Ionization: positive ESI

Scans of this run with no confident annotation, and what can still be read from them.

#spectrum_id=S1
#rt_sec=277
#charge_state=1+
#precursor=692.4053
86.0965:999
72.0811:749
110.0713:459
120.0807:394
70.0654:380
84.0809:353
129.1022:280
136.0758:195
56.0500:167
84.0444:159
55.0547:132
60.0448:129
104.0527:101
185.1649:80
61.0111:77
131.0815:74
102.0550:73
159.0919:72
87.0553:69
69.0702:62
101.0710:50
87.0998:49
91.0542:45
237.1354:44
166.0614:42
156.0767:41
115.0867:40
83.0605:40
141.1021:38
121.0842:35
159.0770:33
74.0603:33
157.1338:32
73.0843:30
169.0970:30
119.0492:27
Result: Low-mass fragments fit 159.0919 C10H11N2+, 136.0758 C8H10NO+, 131.0815 C5H11N2O2+, 129.1022 C6H13N2O+, 120.0807 C8H10N+, 110.0713 C5H8N3+, 102.0550 C4H8NO2+, 87.0553 C3H7N2O+, 86.0965 C5H12N+, 84.0809 C5H10N+, 84.0444 C4H6NO+, 72.0811 C4H10N+, 70.0654 C4H8N+, 69.0702 C5H9+, 60.0448 C2H6NO+, 56.0500 C3H6N+, 55.0547 C4H7+. Often a marker: 136.0758 (tyrosine immonium), 120.0807 (phenylalanine immonium), 110.0713 (histidine immonium); isomers are possible. Formula candidates: C43H54N3O5+ 0.10. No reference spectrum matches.

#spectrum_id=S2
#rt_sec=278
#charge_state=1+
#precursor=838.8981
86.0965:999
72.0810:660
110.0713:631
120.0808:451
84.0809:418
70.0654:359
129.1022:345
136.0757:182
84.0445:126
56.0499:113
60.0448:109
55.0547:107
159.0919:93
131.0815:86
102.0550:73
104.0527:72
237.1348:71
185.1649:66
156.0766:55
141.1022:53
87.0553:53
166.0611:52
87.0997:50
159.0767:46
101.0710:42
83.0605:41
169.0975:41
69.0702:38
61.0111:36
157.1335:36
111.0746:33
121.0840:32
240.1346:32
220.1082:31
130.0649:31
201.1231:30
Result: Low-mass fragments fit 159.0919 C10H11N2+, 156.0766 C6H10N3O2+, 141.1022 C7H13N2O+, 136.0757 C8H10NO+, 131.0815 C5H11N2O2+, 129.1022 C6H13N2O+, 120.0808 C8H10N+, 110.0713 C5H8N3+, 102.0550 C4H8NO2+, 87.0553 C3H7N2O+, 86.0965 C5H12N+, 84.0809 C5H10N+, 84.0445 C4H6NO+, 72.0810 C4H10N+, 70.0654 C4H8N+, 60.0448 C2H6NO+, 56.0499 C3H6N+, 55.0547 C4H7+. Often a marker: 136.0757 (tyrosine immonium), 120.0808 (phenylalanine immonium), 110.0713 (histidine immonium); isomers are possible. No confident formula. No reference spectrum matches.

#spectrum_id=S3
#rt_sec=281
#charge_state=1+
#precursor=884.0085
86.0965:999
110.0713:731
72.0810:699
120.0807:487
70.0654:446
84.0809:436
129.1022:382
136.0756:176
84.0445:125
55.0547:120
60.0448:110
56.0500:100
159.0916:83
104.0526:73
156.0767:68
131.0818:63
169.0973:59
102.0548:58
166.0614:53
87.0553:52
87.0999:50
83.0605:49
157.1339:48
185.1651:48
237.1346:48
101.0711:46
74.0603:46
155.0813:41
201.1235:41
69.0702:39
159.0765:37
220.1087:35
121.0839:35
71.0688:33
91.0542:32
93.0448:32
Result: Low-mass fragments fit 169.0973 C8H13N2O2+, 159.0916 C10H11N2+, 156.0767 C6H10N3O2+, 136.0756 C8H10NO+, 131.0818 C5H11N2O2+, 129.1022 C6H13N2O+, 120.0807 C8H10N+, 110.0713 C5H8N3+, 102.0548 C4H8NO2+, 87.0553 C3H7N2O+, 86.0965 C5H12N+, 84.0809 C5H10N+, 84.0445 C4H6NO+, 72.0810 C4H10N+, 70.0654 C4H8N+, 60.0448 C2H6NO+, 56.0500 C3H6N+, 55.0547 C4H7+. Often a marker: 136.0756 (tyrosine immonium), 120.0807 (phenylalanine immonium), 110.0713 (histidine immonium); isomers are possible. No confident formula. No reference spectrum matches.

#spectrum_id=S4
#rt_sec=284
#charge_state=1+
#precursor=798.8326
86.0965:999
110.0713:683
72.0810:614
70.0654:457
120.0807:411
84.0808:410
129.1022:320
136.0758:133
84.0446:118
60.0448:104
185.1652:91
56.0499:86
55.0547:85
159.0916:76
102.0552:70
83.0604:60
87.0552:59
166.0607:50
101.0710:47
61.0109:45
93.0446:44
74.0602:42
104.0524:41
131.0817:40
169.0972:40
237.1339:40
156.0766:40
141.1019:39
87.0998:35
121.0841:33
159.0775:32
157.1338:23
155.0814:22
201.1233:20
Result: Low-mass fragments fit 159.0916 C10H11N2+, 136.0758 C8H10NO+, 129.1022 C6H13N2O+, 120.0807 C8H10N+, 110.0713 C5H8N3+, 102.0552 C4H8NO2+, 87.0552 C3H7N2O+, 86.0965 C5H12N+, 84.0808 C5H10N+, 84.0446 C4H6NO+, 83.0604 C4H7N2+, 72.0810 C4H10N+, 70.0654 C4H8N+, 60.0448 C2H6NO+, 56.0499 C3H6N+, 55.0547 C4H7+. Often a marker: 120.0807 (phenylalanine immonium), 110.0713 (histidine immonium), 84.0808 (lysine or pipecolate immonium); isomers are possible. No confident formula. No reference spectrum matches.

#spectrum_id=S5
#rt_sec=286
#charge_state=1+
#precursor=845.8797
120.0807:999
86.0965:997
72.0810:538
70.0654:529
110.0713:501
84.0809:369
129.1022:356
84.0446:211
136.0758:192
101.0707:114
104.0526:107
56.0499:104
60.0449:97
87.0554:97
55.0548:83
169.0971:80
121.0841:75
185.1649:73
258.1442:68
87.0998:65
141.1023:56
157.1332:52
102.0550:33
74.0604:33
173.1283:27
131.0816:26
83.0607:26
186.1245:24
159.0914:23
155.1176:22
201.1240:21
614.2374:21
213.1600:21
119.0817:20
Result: Low-mass fragments fit 169.0971 C8H13N2O2+, 141.1023 C7H13N2O+, 136.0758 C8H10NO+, 129.1022 C6H13N2O+, 120.0807 C8H10N+, 110.0713 C5H8N3+, 101.0707 C4H9N2O+, 87.0554 C3H7N2O+, 86.0965 C5H12N+, 84.0809 C5H10N+, 84.0446 C4H6NO+, 72.0810 C4H10N+, 70.0654 C4H8N+, 60.0449 C2H6NO+, 56.0499 C3H6N+, 55.0548 C4H7+. Often a marker: 136.0758 (tyrosine immonium), 120.0807 (phenylalanine immonium), 110.0713 (histidine immonium); isomers are possible. No confident formula. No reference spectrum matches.

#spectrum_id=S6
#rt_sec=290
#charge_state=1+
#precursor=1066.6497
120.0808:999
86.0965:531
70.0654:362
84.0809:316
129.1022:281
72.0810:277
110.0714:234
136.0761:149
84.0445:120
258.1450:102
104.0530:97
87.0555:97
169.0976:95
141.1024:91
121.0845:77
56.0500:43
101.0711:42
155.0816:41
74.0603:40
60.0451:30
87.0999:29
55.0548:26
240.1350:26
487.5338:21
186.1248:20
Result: Low-mass fragments fit 169.0976 C8H13N2O2+, 141.1024 C7H13N2O+, 136.0761 C8H10NO+, 129.1022 C6H13N2O+, 120.0808 C8H10N+, 110.0714 C5H8N3+, 87.0555 C3H7N2O+, 86.0965 C5H12N+, 84.0809 C5H10N+, 84.0445 C4H6NO+, 72.0810 C4H10N+, 70.0654 C4H8N+. Often a marker: 120.0808 (phenylalanine immonium), 110.0714 (histidine immonium), 86.0965 (leucine or isoleucine immonium); isomers are possible. No confident formula. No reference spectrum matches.

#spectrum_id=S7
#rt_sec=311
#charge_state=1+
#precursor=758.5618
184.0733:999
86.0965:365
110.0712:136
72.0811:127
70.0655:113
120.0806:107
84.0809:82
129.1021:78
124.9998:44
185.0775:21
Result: Low-mass fragments fit 129.1021 C6H13N2O+, 120.0806 C8H10N+, 110.0712 C5H8N3+, 86.0965 C5H12N+, 84.0809 C5H10N+, 72.0811 C4H10N+, 70.0655 C4H8N+. No confident formula. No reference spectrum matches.

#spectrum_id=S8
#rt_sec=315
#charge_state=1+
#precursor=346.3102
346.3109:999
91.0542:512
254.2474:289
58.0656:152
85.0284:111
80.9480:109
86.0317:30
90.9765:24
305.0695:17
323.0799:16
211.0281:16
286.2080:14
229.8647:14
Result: Tentatively CC(=O)CCCCCCCCCCCC[N+](C)(C)Cc1ccccc1 or a related isomer (C23H40NO, [M]+). Class: Benzene and substituted derivatives.
Ranked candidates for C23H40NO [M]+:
  CC(=O)CCCCCCCCCCCC[N+](C)(C)Cc1ccccc1 (0.60)
  none of these (0.40)
Annotated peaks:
  m/z 346.3109 precursor
  m/z 254.2474 C16H32NO+ loss of C7H8
  m/z 91.0542 C7H7+
  m/z 58.0656 C3H8N+

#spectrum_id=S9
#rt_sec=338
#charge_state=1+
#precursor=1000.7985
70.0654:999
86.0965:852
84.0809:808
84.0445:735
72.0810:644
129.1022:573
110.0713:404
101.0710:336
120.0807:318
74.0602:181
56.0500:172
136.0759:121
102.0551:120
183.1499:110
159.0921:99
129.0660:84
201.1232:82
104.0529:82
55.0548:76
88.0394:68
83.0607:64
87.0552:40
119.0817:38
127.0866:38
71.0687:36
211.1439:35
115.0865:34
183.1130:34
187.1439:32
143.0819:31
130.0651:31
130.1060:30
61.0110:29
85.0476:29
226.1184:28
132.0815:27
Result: Low-mass fragments fit 159.0921 C10H11N2+, 136.0759 C8H10NO+, 129.1022 C6H13N2O+, 129.0660 C5H9N2O2+, 120.0807 C8H10N+, 110.0713 C5H8N3+, 102.0551 C4H8NO2+, 101.0710 C4H9N2O+, 88.0394 C3H6NO2+, 86.0965 C5H12N+, 84.0809 C5H10N+, 84.0445 C4H6NO+, 83.0607 C4H7N2+, 74.0602 C3H8NO+, 72.0810 C4H10N+, 70.0654 C4H8N+, 56.0500 C3H6N+, 55.0548 C4H7+. Often a marker: 120.0807 (phenylalanine immonium), 110.0713 (histidine immonium), 86.0965 (leucine or isoleucine immonium); isomers are possible. No confident formula. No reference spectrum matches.

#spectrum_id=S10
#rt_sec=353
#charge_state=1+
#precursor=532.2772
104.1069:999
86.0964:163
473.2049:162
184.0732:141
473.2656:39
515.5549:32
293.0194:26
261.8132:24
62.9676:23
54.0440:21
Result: Precursor loses C3H9N to 473.2049. Low-mass fragments fit 104.1069 C5H14NO+, 86.0964 C5H12N+. Often a marker: 104.1069 (choline); isomers are possible. No confident formula. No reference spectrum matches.

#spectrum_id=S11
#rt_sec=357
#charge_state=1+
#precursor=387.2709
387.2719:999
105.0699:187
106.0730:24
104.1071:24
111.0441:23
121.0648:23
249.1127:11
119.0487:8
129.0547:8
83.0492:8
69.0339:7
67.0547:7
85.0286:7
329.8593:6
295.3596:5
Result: Low-mass fragments fit 121.0648 C8H9O+, 111.0441 C6H7O2+, 105.0699 C8H9+, 104.1071 C5H14NO+. No confident formula. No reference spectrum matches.

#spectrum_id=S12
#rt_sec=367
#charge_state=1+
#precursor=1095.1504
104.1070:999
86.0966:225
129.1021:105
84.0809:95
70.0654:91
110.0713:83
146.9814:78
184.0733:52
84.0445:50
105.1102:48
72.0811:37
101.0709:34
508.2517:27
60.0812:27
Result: Low-mass fragments fit 129.1021 C6H13N2O+, 110.0713 C5H8N3+, 104.1070 C5H14NO+, 86.0966 C5H12N+, 84.0809 C5H10N+, 84.0445 C4H6NO+, 70.0654 C4H8N+. Often a marker: 104.1070 (choline); isomers are possible. No confident formula. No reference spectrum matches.

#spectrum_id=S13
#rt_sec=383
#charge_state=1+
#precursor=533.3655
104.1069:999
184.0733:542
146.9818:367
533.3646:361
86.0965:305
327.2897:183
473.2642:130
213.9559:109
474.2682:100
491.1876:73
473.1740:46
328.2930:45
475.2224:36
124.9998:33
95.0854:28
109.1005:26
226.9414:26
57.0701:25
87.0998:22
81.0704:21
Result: Low-mass fragments fit 104.1069 C5H14NO+, 86.0965 C5H12N+. Often a marker: 104.1069 (choline); isomers are possible. No confident formula. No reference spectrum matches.

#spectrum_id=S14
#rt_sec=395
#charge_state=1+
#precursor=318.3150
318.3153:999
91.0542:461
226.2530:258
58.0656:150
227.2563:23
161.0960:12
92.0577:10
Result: Likely Benzalkonium, CCCCCCCCCCCCC[N+](C)(C)Cc1ccccc1 or a close isomer (C22H40N, [M]+). Class: Benzene and substituted derivatives.
Ranked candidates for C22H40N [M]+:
  Benzalkonium, CCCCCCCCCCCCC[N+](C)(C)Cc1ccccc1 (0.79)
  none of these (0.21)
Annotated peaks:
  m/z 318.3153 precursor
  m/z 226.2530 C15H32N+ loss of C7H8
  m/z 91.0542 C7H7+
  m/z 58.0656 C3H8N+

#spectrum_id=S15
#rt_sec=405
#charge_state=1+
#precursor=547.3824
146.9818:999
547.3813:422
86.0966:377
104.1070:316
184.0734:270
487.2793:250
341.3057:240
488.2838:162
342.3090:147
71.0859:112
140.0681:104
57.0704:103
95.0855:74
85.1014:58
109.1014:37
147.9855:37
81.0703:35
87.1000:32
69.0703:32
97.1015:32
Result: Low-mass fragments fit 104.1070 C5H14NO+, 95.0855 C7H11+, 86.0966 C5H12N+, 85.1014 C6H13+, 71.0859 C5H11+, 57.0704 C4H9+. Often a marker: 104.1070 (choline); isomers are possible. No confident formula. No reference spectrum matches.

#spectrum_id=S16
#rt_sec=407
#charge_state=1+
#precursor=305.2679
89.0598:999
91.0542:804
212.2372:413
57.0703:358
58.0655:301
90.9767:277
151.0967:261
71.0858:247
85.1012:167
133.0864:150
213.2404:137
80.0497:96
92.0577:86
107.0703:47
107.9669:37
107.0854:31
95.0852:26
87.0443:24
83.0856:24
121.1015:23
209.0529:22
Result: Tentatively 2-[2-(2-undecoxyethoxy)ethoxy]ethanol, CCCCCCCCCCCOCCOCCOCCO or a related isomer (C17H36O4, [M+H]+). Class: Organooxygen compounds.
Ranked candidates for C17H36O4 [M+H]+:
  2-[2-(2-undecoxyethoxy)ethoxy]ethanol, CCCCCCCCCCCOCCOCCOCCO (0.64)
  none of these (0.36)
Annotated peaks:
  m/z 151.0967 C6H15O4+
  m/z 107.0703 C4H11O3+
  m/z 91.0542 C7H7+
  m/z 85.1012 C6H13+
  m/z 71.0858 C5H11+
  m/z 57.0703 C4H9+
